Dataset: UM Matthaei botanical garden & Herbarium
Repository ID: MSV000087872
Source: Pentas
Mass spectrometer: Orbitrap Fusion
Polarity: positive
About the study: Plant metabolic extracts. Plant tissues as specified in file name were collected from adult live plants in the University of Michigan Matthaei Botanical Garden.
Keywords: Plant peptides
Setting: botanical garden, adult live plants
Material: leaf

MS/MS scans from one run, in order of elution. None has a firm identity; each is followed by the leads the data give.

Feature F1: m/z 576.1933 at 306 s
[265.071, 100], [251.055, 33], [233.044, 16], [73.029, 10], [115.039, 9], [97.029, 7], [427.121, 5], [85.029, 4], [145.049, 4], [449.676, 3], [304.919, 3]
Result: Tentative composition C24H34NO15+. Confidence 0.60.
Peak formulas, by exact mass: 265.071: C13H13O6+ | 251.055: C12H11O6+ | 233.044: C12H9O5+ | 115.039: C5H7O3+ | 97.029: C5H5O2+ | 73.029: C3H5O2+

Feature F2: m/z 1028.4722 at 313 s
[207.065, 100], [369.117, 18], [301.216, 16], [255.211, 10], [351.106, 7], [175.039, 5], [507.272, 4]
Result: C49H74NO22+; most likely C49H70O22 as [M+NH4]+. No structure assigned. Class: Prenol lipids. Confidence 0.88.
Peak formulas, by exact mass: 369.117: C17H21O9+ | 351.106: C17H19O8+ | 301.216: C20H29O2+ | 255.211: C19H27+ | 207.065: C11H11O4+ | 175.039: C10H7O3+

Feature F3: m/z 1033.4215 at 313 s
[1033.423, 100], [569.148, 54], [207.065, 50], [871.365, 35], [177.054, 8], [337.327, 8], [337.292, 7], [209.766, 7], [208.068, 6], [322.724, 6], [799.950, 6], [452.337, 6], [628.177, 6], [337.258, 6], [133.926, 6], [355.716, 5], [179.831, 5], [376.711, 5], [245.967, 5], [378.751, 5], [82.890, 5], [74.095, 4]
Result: C49H70NaO22+; most likely C49H70O22 as [M+Na]+. No structure assigned. Another ion of the same compound would help confirm this. Confidence 0.82.
Peak formulas, by exact mass: 1033.423: C49H70NaO22+ (precursor) | 337.258: C17H37O6+ | 207.065: C11H11O4+ | 177.054: C10H9O3+
